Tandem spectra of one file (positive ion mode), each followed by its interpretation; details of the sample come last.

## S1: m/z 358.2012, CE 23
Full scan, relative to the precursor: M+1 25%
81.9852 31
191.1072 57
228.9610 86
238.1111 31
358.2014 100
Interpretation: Ion formula probably C21H28NO4+. Elutes at 11.9 min.

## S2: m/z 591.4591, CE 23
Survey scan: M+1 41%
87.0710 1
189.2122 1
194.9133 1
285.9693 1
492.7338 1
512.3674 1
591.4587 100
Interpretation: Ion formula probably C34H64NaO6+. This scan alone may not settle the call. Elutes at 11.8 min.

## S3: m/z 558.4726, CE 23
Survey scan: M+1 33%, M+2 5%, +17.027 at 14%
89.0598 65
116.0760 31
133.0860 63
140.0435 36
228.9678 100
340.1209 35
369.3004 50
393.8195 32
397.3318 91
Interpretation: Composition C32H64NO6+; not identified further. Likely class: Glycerolipids. Elutes at 11.9 min.
Fragment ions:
  369.3004 = C22H41O4+
  397.3318 = C24H45O4+

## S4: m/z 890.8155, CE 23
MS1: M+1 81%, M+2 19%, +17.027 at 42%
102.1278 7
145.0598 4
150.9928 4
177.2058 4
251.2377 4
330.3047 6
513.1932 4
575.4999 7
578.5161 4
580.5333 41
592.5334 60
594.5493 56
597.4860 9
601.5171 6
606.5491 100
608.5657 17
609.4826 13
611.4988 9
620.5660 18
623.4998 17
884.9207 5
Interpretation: Ion formula probably C56H108NO6+. This scan alone may not settle the call. Elutes at 11.9 min.

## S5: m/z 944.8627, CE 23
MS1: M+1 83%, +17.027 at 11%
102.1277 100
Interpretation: Ion formula probably C60H114NO6+. This scan alone may not settle the call. Elutes at 11.9 min.

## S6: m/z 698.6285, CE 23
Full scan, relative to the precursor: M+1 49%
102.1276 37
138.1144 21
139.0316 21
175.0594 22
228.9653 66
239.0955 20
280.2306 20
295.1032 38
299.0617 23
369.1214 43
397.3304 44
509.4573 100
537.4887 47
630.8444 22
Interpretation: Ion formula probably C42H84NO6+. This scan alone may not settle the call. Elutes at 12.0 min.

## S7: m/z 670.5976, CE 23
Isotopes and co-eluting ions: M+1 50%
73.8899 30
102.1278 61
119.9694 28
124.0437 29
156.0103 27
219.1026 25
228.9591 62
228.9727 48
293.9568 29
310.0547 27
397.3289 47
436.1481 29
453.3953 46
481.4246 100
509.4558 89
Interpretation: Ion formula probably C40H80NO6+. Elutes at 11.8 min.

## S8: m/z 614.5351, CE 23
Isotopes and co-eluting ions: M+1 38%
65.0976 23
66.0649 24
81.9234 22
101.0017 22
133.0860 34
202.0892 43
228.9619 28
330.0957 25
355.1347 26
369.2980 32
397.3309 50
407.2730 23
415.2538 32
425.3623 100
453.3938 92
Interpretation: Ion formula probably C36H72NO6+. Elutes at 11.9 min.

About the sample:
Organism: Homo sapiens
Acquired on: Thermo Orbitrap Exploris 240
Time: 72 hours post infection
Strain: HFF-hTERT fibroblasts
Treatment: mock infection
Material: cultured fibroblast cells
Sample: infection status: Uninfected
Study: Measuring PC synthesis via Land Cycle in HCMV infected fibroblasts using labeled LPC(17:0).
